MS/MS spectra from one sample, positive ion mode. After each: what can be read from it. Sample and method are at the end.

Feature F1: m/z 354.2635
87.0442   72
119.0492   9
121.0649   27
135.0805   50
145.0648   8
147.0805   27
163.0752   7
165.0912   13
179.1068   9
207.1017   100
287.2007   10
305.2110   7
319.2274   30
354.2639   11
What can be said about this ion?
Neutral losses: H2O + NH3 to 319.2274. C20H36NO4+; most likely C20H32O4 as [M+NH4]+. No structure assigned. (p = 0.78). Elutes at 10.7 min.

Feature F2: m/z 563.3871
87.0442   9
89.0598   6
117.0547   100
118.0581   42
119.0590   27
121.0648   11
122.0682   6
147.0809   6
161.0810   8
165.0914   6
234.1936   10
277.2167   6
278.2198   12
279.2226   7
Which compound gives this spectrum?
Low-mass fragments fit 165.0914 C10H13O2+, 161.0810 C7H13O4+, 121.0648 C8H9O+, 117.0547 C5H9O3+, 87.0442 C4H7O2+. Elutes at 10.8 min.

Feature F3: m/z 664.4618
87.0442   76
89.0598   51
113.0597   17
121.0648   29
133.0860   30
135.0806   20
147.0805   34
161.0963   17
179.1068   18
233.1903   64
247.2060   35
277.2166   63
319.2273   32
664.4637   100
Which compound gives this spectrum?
Low-mass fragments fit 135.0806 C9H11O+, 133.0860 C6H13O3+, 121.0648 C8H9O+, 89.0598 C4H9O2+, 87.0442 C4H7O2+. Often a marker: 133.0860 (polyethylene glycol unit), 89.0598 (polyethylene glycol unit); isomers are possible. Formula candidates: C34H66NO11+ 0.37. Elutes at 10.8 min.

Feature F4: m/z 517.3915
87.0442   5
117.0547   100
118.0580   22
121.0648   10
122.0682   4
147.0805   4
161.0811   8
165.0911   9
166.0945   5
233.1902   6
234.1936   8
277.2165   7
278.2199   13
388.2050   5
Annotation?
Low-mass fragments fit 161.0811 C7H13O4+, 121.0648 C8H9O+, 117.0547 C5H9O3+, 87.0442 C4H7O2+. Elutes at 10.9 min.

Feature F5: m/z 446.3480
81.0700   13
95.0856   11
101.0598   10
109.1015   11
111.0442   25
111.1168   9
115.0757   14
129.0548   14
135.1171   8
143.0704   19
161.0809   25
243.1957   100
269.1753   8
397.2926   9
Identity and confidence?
C24H48NO6+; most likely C24H44O6 as [M+NH4]+. No structure assigned. (p = 0.77). Elutes at 11.4 min.

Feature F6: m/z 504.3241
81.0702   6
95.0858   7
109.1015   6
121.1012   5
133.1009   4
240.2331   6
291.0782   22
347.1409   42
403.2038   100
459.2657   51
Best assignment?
Neutral losses: C2H7N to 459.2657. Low-mass fragments fit 109.1015 C8H13+, 95.0858 C7H11+, 81.0702 C6H9+. Formula candidates: C29H47NO4P+ 0.81. If right, neutral C29H46NO4P, [M+H]+. Elutes at 11.4 min.

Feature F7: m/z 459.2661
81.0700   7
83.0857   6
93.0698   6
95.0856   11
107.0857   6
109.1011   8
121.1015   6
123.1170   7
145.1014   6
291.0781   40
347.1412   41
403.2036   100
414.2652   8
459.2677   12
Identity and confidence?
Neutral losses: C4H8 to 403.2036. Low-mass fragments fit 123.1170 C9H15+, 109.1011 C8H13+, 107.0857 C8H11+, 95.0856 C7H11+, 81.0700 C6H9+. Elutes at 11.4 min.

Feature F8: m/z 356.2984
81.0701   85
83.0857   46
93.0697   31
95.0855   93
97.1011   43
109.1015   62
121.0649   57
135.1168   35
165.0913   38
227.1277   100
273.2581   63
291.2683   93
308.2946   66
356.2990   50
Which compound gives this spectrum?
Neutral losses: CH4S to 308.2946. Low-mass fragments fit 121.0649 C8H9O+, 109.1015 C8H13+, 95.0855 C7H11+, 83.0857 C6H11+, 81.0701 C6H9+. Elutes at 11.5 min.

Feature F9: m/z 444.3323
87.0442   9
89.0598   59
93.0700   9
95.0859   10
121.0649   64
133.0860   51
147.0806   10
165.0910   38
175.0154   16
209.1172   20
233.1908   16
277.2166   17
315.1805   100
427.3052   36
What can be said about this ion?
Neutral losses: NH3 to 427.3052. Likely CC(C)(C)CC(C)(C)c1ccc(OCCOCCOCCOCCOCCO)cc1 (C24H42O6, [M+NH4]+). Likely class: Benzene and substituted derivatives. (p = 0.75). Elutes at 11.7 min.
Ranked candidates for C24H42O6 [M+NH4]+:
- CC(C)(C)CC(C)(C)c1ccc(OCCOCCOCCOCCOCCO)cc1: 75%
- none of these: 25%

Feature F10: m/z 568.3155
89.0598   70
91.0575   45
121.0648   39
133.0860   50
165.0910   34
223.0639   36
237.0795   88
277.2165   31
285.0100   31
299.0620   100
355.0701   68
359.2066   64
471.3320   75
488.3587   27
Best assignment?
Neutral losses: SO3 to 488.3587. Low-mass fragments fit 133.0860 C6H13O3+, 121.0648 C8H9O+, 89.0598 C4H9O2+. Often a marker: 133.0860 (polyethylene glycol unit), 89.0598 (polyethylene glycol unit); isomers are possible. Elutes at 11.9 min.

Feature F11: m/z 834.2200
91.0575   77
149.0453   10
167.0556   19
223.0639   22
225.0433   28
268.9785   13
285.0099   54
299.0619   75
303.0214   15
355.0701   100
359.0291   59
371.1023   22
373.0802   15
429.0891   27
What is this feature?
Likely siloxane background ion. (p = 0.95). Elutes at 12.0 min.

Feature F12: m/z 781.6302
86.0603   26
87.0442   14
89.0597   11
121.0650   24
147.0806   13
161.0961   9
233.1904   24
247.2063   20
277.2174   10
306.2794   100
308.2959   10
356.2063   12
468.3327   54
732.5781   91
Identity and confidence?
Low-mass fragments fit 121.0650 C8H9O+, 89.0597 C4H9O2+, 87.0442 C4H7O2+, 86.0603 C4H8NO+. Elutes at 12.0 min.

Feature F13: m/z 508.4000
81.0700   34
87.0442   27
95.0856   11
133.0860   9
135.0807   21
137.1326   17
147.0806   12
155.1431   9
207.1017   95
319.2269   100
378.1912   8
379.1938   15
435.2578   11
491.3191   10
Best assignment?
C30H54NO5+; most likely C30H50O5 as [M+NH4]+. No structure assigned. (p = 0.85). Elutes at 12.0 min.

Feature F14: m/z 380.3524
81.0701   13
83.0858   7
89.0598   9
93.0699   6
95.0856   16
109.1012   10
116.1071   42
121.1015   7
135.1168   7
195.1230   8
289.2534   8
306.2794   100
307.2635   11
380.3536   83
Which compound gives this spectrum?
Tentative composition C24H46NO2+. (p = 0.71). Elutes at 12.1 min.

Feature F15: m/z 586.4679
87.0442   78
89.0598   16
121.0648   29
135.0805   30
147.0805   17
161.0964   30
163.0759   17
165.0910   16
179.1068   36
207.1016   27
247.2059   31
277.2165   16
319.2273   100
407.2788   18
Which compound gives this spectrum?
Low-mass fragments fit 135.0805 C9H11O+, 121.0648 C8H9O+, 89.0598 C4H9O2+, 87.0442 C4H7O2+. Often a marker: 89.0598 (polyethylene glycol unit); isomers are possible. Formula candidates: C33H64NO7+ 0.84. Elutes at 12.1 min.

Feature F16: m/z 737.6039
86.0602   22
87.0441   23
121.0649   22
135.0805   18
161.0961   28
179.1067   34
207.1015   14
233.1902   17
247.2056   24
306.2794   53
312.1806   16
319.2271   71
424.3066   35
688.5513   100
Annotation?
Low-mass fragments fit 135.0805 C9H11O+, 121.0649 C8H9O+, 87.0441 C4H7O2+, 86.0602 C4H8NO+. Formula candidates: C43H81N2O7+ 0.73. Elutes at 12.1 min.

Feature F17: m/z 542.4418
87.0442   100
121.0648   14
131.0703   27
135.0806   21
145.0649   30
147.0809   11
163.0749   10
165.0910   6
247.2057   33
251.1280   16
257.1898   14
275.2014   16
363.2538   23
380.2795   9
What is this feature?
Tentative composition C31H60NO6+. (p = 0.67). Elutes at 12.2 min.

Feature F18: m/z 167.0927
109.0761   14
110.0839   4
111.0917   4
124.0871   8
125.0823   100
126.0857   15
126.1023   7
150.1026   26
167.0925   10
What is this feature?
Neutral losses: C2H2O to 125.0823. C7H11N4O+; most likely C7H10N4O as [M+H]+. No structure assigned. Likely class: Organonitrogen compounds. (p = 0.89). Elutes at 12.9 min.
Ranked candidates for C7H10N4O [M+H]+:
- CC(=O)Nc1nc(C)nc(C)n1 (in silico): 9%
- CC(=O)Nc1nnc(C)c(C)n1 (in silico): 5%
- N-(4-amino-2-methylpyrimidin-5-yl)acetamide, CC(=O)Nc1cnc(C)nc1N: 4%
- none of these: 82%

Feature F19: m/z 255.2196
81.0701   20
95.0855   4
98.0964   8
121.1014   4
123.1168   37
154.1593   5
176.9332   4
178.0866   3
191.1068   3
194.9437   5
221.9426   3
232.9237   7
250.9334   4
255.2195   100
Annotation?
Low-mass fragments fit 154.1593 C10H20N+, 98.0964 C6H12N+. Elutes at 13.1 min.

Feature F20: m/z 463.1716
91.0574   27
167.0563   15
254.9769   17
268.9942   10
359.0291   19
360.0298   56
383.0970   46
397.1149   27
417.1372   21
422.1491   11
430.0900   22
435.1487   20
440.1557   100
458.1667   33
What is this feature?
Low-mass fragments fit 167.0563 C6H7N4O2+. Elutes at 13.1 min.

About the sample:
Source given for the study: environmental samples
Acquired on: Q Exactive
Study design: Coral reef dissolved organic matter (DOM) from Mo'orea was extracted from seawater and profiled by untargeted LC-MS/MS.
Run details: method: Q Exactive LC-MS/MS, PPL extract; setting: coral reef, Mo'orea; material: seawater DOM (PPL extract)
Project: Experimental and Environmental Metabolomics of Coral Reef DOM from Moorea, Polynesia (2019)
